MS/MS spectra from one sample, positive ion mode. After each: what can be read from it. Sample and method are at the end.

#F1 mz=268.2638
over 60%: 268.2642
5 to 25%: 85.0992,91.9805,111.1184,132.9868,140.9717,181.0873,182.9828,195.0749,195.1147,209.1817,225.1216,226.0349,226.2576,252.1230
Best ion formula, uncertain: C17H34NO+. A better scan would help confirm this. Observed at 14.2 min.

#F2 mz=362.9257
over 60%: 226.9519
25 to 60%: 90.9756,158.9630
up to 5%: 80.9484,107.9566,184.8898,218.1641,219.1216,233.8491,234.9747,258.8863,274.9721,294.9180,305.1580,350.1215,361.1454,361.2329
Likely inorganic or metal-containing ion. Estimated probability 0.80. Observed at 14.3 min.

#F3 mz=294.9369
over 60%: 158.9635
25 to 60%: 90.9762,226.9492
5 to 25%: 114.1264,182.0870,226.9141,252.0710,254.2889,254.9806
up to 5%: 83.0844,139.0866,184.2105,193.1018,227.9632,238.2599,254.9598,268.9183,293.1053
Likely inorganic or metal-containing ion. Estimated probability 0.80. Observed at 14.1 min.

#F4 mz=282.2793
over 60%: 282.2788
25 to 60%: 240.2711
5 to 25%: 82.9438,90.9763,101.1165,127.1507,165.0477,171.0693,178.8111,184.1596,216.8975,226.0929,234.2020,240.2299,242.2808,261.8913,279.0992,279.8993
Best ion formula, uncertain: C18H36NO+. A better scan would help confirm this. Observed at 14.2 min.

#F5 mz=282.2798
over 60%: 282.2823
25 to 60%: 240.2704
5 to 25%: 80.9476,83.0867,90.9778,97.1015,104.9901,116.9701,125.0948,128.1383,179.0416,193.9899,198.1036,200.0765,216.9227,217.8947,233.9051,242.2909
Precursor loses C2H2O to 240.2704. Fragments with one fitting formula: 97.1015 C7H13+, 83.0867 C6H11+. Observed at 14.2 min.

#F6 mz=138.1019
over 60%: 138.1026 [C7H12N3+ (precursor)]
5 to 25%: 98.0718 [C4H8N3+ (C3H4 lost)],110.0677
C7H12N3+; most likely C7H11N3 as [M+H]+. No structure assigned. A better scan would help confirm this. Estimated probability 0.78. Observed at 14.1 min.

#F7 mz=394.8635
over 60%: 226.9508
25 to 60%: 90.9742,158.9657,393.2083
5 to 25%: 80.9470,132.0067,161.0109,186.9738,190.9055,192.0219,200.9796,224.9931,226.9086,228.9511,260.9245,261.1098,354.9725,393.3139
Likely inorganic or metal-containing ion. Estimated probability 0.80. Observed at 14.2 min.

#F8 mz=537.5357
over 60%: 282.2792 [C18H36NO+]
25 to 60%: 537.5380 [C34H69N2O2+ (precursor)]
5 to 25%: 281.2967 [C18H37N2+],283.2835,299.3040 [C18H39N2O+],300.3083
up to 5%: 254.2472,282.2351
Tentatively N-[2-(hexadecanoylamino)ethyl]hexadecanamide, CCCCCCCCCCCCCCCC(=O)NCCNC(=O)CCCCCCCCCCCCCCC or a related isomer (C34H68N2O2, [M+H]+). A better scan would help confirm this. Estimated probability 0.67. Observed at 14.3 min.
Chance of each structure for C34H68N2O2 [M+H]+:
  N-[2-(hexadecanoylamino)ethyl]hexadecanamide, CCCCCCCCCCCCCCCC(=O)NCCNC(=O)CCCCCCCCCCCCCCC: 0.67
  something else: 0.33

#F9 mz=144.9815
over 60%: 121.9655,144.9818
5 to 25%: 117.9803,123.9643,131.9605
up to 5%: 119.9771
Likely inorganic or metal-containing ion. Estimated probability 0.80. Observed at 14.3 min.

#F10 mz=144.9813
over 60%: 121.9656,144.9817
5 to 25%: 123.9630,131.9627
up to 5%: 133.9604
Likely inorganic or metal-containing ion. Estimated probability 0.80. Observed at 14.2 min.

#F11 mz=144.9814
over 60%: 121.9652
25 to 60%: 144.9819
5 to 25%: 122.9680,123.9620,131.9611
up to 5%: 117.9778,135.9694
Likely inorganic or metal-containing ion. Estimated probability 0.80. Observed at 14.3 min.

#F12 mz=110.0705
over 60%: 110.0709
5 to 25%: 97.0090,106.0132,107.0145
C5H8N3+; most likely C5H7N3 as [M+H]+. No structure assigned. Observed at 14.3 min.

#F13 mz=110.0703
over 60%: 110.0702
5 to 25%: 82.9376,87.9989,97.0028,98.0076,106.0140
Best ion formula, uncertain: C5H8N3+. A better scan would help confirm this. Observed at 14.3 min.

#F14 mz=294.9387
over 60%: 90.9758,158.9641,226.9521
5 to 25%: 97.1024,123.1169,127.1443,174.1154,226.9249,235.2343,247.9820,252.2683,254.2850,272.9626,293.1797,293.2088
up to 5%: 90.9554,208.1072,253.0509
Likely inorganic or metal-containing ion. Estimated probability 0.80. Observed at 14.1 min.

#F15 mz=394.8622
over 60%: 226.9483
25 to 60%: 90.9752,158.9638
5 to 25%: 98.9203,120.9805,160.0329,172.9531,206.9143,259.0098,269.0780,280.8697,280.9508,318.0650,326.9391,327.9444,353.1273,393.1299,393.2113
Likely inorganic or metal-containing ion. Estimated probability 0.80. Observed at 14.1 min.

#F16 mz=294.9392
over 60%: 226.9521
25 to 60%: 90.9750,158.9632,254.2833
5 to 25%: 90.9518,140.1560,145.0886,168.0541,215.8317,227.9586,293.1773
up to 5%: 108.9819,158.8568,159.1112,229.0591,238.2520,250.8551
Likely inorganic or metal-containing ion. Estimated probability 0.80. Observed at 14.2 min.

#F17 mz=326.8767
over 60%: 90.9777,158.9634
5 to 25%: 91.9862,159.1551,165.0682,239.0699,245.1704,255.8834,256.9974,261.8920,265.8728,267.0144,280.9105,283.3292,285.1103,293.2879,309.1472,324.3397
Likely inorganic or metal-containing ion. A better scan would help confirm this. Estimated probability 0.77. Observed at 14.1 min.

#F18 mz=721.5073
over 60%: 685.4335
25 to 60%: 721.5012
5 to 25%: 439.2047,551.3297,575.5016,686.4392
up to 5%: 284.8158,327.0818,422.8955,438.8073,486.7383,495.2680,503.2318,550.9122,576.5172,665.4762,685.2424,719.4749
Best ion formula, uncertain: C44H70N2O4P+. Another ion of the same compound would help confirm this. Much of the strong signal is not assigned to this ion. Observed at 14.3 min.

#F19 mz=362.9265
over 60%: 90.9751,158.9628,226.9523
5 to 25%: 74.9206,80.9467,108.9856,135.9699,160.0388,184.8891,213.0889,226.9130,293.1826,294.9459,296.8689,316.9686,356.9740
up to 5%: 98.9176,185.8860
Likely inorganic or metal-containing ion. Estimated probability 0.80. Observed at 14.3 min.

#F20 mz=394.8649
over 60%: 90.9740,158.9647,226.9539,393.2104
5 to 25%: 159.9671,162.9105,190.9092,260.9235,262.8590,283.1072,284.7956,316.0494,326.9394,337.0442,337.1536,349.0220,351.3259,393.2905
Likely inorganic or metal-containing ion. Estimated probability 0.80. Observed at 14.1 min.

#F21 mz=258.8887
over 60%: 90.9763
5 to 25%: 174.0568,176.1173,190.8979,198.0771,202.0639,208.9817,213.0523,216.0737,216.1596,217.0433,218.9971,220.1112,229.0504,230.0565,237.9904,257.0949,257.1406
Reads as salt cluster ion (CH5O4Cl2Na3K+). A better scan would help confirm this. Estimated probability 0.94. Observed at 14.2 min.

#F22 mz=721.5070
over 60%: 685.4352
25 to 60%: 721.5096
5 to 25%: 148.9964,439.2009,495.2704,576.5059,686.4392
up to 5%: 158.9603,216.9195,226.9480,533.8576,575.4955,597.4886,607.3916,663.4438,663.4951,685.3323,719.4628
Best ion formula, uncertain: C44H70N2O4P+. Another ion of the same compound would help confirm this. Much of the strong signal is not assigned to this ion. Observed at 14.3 min.

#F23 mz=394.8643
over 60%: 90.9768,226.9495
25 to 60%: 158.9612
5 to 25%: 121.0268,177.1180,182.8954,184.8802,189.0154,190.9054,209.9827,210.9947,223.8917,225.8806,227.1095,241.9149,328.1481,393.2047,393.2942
Likely inorganic or metal-containing ion. Estimated probability 0.80. Observed at 14.2 min.

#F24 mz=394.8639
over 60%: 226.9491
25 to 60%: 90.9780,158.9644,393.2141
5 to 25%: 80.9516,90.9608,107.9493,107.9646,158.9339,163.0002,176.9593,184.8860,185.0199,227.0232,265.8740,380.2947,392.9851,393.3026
Likely inorganic or metal-containing ion. Estimated probability 0.80. Observed at 14.2 min.

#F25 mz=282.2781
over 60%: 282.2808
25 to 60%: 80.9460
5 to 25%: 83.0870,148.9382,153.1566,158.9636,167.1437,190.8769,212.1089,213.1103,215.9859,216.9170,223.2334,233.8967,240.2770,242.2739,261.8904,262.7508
Best ion formula, uncertain: C18H36NO+. A better scan would help confirm this. Observed at 14.2 min.

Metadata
Species: Citrus sinensis
Instrument: maXis 4G
Preparation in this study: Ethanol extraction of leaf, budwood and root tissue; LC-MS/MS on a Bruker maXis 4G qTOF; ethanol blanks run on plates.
Strain: Valencia scion
Genotype: rootstock Swingle
Material: Roots
Extract: ethanol
Disease rating: 3.5
Setting: orchard grove
Dataset: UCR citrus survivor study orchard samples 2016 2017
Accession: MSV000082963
